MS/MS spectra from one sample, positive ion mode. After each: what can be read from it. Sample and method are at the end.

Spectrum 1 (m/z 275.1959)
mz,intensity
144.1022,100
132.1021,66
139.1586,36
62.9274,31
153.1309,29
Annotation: Assigned ions: 144.1022 C7H14NO2+, 132.1021 C6H14NO2+. Ion C13H27N2O4+, likely [M+H]+ of C13H26N2O4; structure open. Likely class: Carboxylic acids and derivatives. The spectrum may be mixed. RT = 338 s CE 50.

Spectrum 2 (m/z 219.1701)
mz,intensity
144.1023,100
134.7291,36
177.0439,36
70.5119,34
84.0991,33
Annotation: Ion formula probably C10H23N2O3+. Much of the strong signal is not assigned to this ion. RT = 336 s CE 50.

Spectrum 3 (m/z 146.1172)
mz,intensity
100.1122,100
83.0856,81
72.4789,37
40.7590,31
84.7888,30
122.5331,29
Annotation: Fragments: 100.1122 C6H14N+, 83.0856 C6H11+. Ion formula C7H16NO2+; adduct and structure open. RT = 223 s CE 50.

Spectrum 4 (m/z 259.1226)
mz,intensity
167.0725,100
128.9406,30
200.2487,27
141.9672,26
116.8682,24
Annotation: Formula candidates: C18H15N2+, score 0.26. RT = 173 s CE 50.

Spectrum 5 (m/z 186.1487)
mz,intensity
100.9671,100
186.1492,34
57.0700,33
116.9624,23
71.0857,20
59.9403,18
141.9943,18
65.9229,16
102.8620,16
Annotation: Ion formula probably C10H20NO2+. Much of the strong signal is not assigned to this ion. The spectrum may be mixed. RT = 320 s CE 50.

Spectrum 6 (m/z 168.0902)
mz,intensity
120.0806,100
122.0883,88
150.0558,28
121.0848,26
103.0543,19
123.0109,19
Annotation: Low-mass fragments fit 120.0806 C8H10N+, 103.0543 C8H7+. Possible markers: 120.0806 (phenylalanine immonium). The spectrum may be mixed. RT = 291 s CE 50.

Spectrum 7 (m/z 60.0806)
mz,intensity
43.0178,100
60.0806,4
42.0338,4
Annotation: Ion formula probably C3H10N+. The spectrum may be mixed. RT = 180 s CE 50.

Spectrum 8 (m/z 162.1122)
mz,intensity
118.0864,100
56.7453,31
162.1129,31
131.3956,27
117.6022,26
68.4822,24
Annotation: Ion formula C7H16NO3+; adduct and structure open. This scan alone may not settle the call. RT = 305 s CE 50.

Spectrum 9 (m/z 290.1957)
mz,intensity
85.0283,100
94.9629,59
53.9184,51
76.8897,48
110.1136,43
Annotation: Ion formula probably C14H28NO5+. Much of the strong signal is not assigned to this ion. RT = 161 s CE 50.

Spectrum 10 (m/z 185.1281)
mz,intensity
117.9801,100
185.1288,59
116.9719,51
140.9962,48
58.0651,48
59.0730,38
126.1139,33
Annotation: Ion formula probably C9H17N2O2+. Much of the strong signal is not assigned to this ion. The spectrum may be mixed. RT = 198 s CE 50.

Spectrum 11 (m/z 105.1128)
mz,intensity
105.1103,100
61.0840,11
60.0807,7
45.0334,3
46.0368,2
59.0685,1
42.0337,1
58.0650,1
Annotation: Low-mass fragments fit 60.0807 C3H10N+, 58.0650 C3H8N+. RT = 226 s CE 50.

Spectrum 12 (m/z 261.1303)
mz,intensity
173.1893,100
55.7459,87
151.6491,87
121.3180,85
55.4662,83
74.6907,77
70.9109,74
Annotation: Ion formula C10H22NaO6+; adduct and structure open. Another ion of the same compound would help confirm this. Much of the strong signal is not assigned to this ion. RT = 232 s CE 50.

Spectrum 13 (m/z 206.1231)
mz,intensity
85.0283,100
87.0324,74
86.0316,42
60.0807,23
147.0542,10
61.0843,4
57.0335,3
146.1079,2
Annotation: Unassigned. The spectrum may be mixed. RT = 301 s CE 50.

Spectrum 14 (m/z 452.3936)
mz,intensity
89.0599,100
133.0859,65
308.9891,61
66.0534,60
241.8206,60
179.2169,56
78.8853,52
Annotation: Ion formula probably C24H54NO6+. Much of the strong signal is not assigned to this ion. RT = 125 s CE 50.

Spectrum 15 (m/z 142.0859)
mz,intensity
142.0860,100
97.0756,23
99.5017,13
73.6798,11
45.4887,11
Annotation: Ion formula C7H12NO2+; adduct and structure open. This scan alone may not settle the call. RT = 314 s CE 50.

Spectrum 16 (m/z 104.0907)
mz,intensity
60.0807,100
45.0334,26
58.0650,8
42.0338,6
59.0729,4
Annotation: Not annotated. The spectrum may be mixed. RT = 218 s CE 50.

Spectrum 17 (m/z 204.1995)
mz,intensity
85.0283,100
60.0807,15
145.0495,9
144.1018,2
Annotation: Unknown. The spectrum may be mixed. RT = 313 s CE 50.

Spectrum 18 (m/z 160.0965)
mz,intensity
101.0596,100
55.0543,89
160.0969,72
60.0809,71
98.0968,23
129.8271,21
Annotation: Fragments: 101.0596 C5H9O2+, 98.0968 C6H12N+, 60.0809 C3H10N+, 55.0543 C4H7+. [M+H]+ of C7H13NO3; best candidate, uncertain: C2:0 N-Acyl 5-aminovaleric acid, CC(=O)NCCCCC(=O)O. The spectrum may be mixed. RT = 321 s CE 50.
Candidates for C7H13NO3 [M+H]+, with the chance of each: C2:0 N-Acyl 5-aminovaleric acid, CC(=O)NCCCCC(=O)O: 0.51 | not listed: 0.49

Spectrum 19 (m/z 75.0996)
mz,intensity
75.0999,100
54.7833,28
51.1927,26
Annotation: Ion formula C4H12N+; adduct and structure open. What was isolated is the M+1 isotope of that ion. RT = 275 s CE 50.

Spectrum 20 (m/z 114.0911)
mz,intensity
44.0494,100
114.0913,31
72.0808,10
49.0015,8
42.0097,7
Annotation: Main product ions: 72.0808 C4H10N+, 44.0494 C2H6N+. Ion C6H12NO+, likely [M+H]+ of C6H11NO; structure open. The spectrum may be mixed. RT = 107 s CE 50.
Candidates for C6H11NO [M+H]+, with the chance of each: 1-(2,3-dimethylaziridin-1-yl)ethanone, CC(=O)N1C(C)C1C: 0.09 | 1-(2,2-dimethylaziridin-1-yl)ethanone, CC(=O)N1CC1(C)C: 0.03 | not listed: 0.88

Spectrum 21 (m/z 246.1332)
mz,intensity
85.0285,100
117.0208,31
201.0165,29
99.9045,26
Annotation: Ion formula probably C11H20NO5+. RT = 250 s CE 50.

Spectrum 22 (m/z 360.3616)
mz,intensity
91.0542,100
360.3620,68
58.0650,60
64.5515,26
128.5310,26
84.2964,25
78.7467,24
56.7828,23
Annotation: Likely Cetalkonium, CCCCCCCCCCCCCCCC[N+](C)(C)Cc1ccccc1 or a close isomer (C25H46N, [M]+). This scan alone may not settle the call. RT = 163 s CE 50.
Candidates for C25H46N [M]+, with the chance of each: Cetalkonium, CCCCCCCCCCCCCCCC[N+](C)(C)Cc1ccccc1: 0.44 | not listed: 0.56

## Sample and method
Organism: Homo sapiens (uninfected)
MS platform: Thermo Orbitrap Exploris 240
Material: red blood cells
Time: 12 h
Health: uninfected
Dose: 41 µM
Sample: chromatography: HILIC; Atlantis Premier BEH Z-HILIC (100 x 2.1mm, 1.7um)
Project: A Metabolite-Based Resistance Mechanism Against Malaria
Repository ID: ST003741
